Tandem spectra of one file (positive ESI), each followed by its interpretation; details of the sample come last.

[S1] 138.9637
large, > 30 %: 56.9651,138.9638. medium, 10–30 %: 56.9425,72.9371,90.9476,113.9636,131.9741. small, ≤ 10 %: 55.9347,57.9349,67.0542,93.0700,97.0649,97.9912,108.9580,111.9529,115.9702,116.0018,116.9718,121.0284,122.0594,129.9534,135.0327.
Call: Likely inorganic or metal-containing ion. It comes off at 10.1 min.

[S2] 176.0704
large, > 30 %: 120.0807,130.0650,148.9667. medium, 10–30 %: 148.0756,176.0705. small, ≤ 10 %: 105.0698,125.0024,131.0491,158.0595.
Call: Composition C10H10NO2+; not identified further. It comes off at 10.2 min.

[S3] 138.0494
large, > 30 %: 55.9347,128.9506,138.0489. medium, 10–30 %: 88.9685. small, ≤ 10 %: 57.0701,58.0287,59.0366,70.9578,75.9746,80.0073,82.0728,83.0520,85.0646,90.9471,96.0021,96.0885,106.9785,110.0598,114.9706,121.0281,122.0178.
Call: No formula scored well. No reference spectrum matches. It comes off at 10.2 min.

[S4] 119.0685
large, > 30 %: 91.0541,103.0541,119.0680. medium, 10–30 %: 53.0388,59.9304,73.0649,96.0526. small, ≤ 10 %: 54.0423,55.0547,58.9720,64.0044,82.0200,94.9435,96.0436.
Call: Fragments with one fitting formula: 73.0649 C4H9O+. No formula scored well. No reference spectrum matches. It comes off at 10.2 min.

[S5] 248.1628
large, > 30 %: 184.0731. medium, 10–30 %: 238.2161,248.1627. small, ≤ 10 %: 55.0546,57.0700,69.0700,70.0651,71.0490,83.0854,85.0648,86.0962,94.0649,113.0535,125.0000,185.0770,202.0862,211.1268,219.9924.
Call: Fragments with one fitting formula: 94.0649 C6H8N+, 86.0962 C5H12N+. No formula scored well. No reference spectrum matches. It comes off at 10.3 min.

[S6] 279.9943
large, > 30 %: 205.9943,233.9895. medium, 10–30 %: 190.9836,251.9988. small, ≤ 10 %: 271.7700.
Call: Losses from the precursor: CO to 251.9988, CH2O2 to 233.9895, C2H2O3 to 205.9943. No formula scored well. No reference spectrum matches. It comes off at 10.4 min.

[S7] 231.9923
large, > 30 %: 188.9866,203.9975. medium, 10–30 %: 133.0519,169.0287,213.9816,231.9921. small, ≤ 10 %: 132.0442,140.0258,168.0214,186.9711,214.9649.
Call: Likely formula C9H7Cl2NO2 ([M+H]+, ion C9H8Cl2NO2+). It comes off at 10.4 min.
Ranked candidates: 5,7-dichloro-6-hydroxy-3,4-dihydro-2H-isoquinolin-1-one, O=C1NCCc2c1cc(Cl)c(O)c2Cl as [M+H]+: 15%; O=C1NCCc2cc(Cl)c(O)c(Cl)c21 as [M+H]+ (in silico): 6%; NC(Cc1cc(Cl)c(O)c(Cl)c1)C(=O)O as [M+H-H2O]+: 4%; something else: 75%
Peak formulas, by exact mass: 231.9921 C9H8Cl2NO2+ (precursor); 213.9816 C9H6Cl2NO+ loss of H2O; 203.9975 C8H8Cl2NO+ loss of CO; 188.9866 C8H7Cl2O+ loss of HNCO; 186.9711 C8H5Cl2O+ loss of CH3NO; 169.0287 C8H8ClNO+•; 168.0214 C8H7ClNO+ loss of CHClO; 140.0258 C7H7ClN+ loss of C2HClO2; 133.0519 C8H7NO+•; 132.0442 C8H6NO+ loss of CH2Cl2O

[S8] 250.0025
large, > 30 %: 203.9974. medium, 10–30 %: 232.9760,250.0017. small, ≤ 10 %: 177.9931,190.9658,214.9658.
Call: [M+H]+ of C9H9Cl2NO3; a weak lead is NC(Cc1cc(Cl)c(O)c(Cl)c1)C(=O)O or something close to it. Likely class: Carboxylic acids and derivatives. It comes off at 10.5 min.
Ranked candidates for C9H9Cl2NO3 [M+H]+: NC(Cc1cc(Cl)c(O)c(Cl)c1)C(=O)O: 40%; 2-amino-3-(2,6-dichloro-4-hydroxyphenyl)propanoic acid, NC(Cc1c(Cl)cc(O)cc1Cl)C(=O)O: 5%; something else: 55%
Peak formulas, by exact mass: 250.0017 C9H10Cl2NO3+ (precursor); 232.9760 C9H7Cl2O3+ loss of NH3; 214.9658 C9H5Cl2O2+ loss of H2O + NH3; 203.9974 C8H8Cl2NO+ loss of CH2O2; 190.9658 C7H5Cl2O2+ loss of C2H5NO

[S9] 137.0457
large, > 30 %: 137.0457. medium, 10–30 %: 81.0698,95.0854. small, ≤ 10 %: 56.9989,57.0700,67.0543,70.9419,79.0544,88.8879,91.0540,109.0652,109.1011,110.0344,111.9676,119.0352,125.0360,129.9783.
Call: Likely formula C5H4N4O ([M+H]+, ion C5H5N4O+). It comes off at 10.6 min.

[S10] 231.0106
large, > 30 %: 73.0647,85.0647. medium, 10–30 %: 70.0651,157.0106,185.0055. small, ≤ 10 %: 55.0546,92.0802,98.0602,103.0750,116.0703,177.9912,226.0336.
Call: Losses from the precursor: CH2O2 to 185.0055, C2H2O3 to 157.0106. No formula scored well. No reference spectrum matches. It comes off at 10.6 min.

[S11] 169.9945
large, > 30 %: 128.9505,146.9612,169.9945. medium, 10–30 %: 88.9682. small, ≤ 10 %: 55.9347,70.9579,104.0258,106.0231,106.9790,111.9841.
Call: Likely inorganic or metal-containing ion. It comes off at 10.7 min.

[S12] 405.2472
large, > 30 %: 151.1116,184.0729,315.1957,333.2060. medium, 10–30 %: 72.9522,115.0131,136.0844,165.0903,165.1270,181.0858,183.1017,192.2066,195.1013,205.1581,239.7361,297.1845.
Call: Fragments with one fitting formula: 165.1270 C11H17O+, 151.1116 C10H15O+. No formula scored well. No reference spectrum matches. It comes off at 10.7 min.

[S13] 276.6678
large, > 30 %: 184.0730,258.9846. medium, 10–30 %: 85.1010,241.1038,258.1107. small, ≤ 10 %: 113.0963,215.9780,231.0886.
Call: No formula scored well. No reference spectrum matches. It comes off at 10.8 min.

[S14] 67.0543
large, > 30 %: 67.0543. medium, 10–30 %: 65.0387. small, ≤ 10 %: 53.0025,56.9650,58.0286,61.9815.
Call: Composition C5H7+; not identified further. This scan alone may not settle the call. It comes off at 10.9 min.

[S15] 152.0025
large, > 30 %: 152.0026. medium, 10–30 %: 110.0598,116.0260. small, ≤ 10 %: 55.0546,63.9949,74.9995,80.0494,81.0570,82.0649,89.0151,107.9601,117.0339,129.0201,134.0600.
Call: Tentative composition C5H8Cl2N+. It comes off at 10.9 min.
Ranked candidates for C5H7Cl2N [M+H]+: ClC1=C(Cl)NCCC1 (in silico): 10%; something else: 90%
Peak formulas, by exact mass: 152.0026 C5H8Cl2N+ (precursor); 116.0260 C5H7ClN+ loss of HCl; 89.0151 C4H6Cl+ loss of CH2ClN; 82.0649 C5H8N+ loss of Cl2; 74.9995 C3H4Cl+ loss of C2H4ClN; 63.9949 CH3ClN+ loss of C4H5Cl; 55.0546 C4H7+ loss of CHCl2N

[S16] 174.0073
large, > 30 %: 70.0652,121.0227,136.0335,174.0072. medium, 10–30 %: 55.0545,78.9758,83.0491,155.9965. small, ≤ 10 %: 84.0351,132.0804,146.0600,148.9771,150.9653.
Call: Losses from the precursor: H2O to 155.9965. No formula scored well. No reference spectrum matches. It comes off at 10.9 min.

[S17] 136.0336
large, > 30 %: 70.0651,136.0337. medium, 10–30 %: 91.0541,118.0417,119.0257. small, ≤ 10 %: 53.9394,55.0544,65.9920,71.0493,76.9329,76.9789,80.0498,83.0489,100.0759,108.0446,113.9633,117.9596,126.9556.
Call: Fragments with one fitting formula: 91.0541 C7H7+. No formula scored well. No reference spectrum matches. It comes off at 10.9 min.

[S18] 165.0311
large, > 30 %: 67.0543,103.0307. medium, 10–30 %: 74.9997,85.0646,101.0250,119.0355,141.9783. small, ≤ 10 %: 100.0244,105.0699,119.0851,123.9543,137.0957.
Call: Tentative composition C7H10KO2+. This ion alone may not settle the call. Much of the strong signal is not assigned to this ion. It comes off at 10.9 min.

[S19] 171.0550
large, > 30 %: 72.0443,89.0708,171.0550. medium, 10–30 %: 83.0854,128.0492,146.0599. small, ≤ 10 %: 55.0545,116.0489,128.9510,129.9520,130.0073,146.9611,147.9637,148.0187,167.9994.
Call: Composition C10H7N2O+; not identified further. This ion alone may not settle the call. It comes off at 11.0 min.

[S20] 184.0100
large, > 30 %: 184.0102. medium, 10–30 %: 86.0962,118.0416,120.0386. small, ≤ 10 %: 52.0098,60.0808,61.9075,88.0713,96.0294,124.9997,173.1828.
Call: No formula scored well. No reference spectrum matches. It comes off at 11.0 min.

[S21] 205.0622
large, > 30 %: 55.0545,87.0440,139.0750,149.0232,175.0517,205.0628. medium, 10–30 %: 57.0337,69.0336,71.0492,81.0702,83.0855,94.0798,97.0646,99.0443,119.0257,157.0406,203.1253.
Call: Tentative composition C10H14KO2+. This ion alone may not settle the call. It comes off at 11.2 min.
Peak formulas, by exact mass: 205.0628 C10H14KO2+ (precursor); 175.0517 C9H12KO+ loss of CH2O; 157.0406 C9H10K+ loss of CH4O2; 139.0750 C8H11O2+ loss of C2H3K; 119.0257 C6H8K+ loss of C4H6O2; 99.0443 C5H7O2+; 97.0646 C6H9O+; 87.0440 C4H7O2+; 83.0855 C6H11+; 81.0702 C6H9+; 71.0492 C4H7O+; 69.0336 C4H5O+; 57.0337 C3H5O+; 55.0545 C4H7+

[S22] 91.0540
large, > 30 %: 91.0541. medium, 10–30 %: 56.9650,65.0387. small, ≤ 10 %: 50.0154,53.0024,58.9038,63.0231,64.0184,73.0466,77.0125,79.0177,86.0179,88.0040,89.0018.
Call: Tentative composition C7H7+. It comes off at 11.3 min.

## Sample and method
Species: Homo sapiens
Sample: method: LC-MS/MS positive, data-dependent MS2 setting IE2; material: serum
Project: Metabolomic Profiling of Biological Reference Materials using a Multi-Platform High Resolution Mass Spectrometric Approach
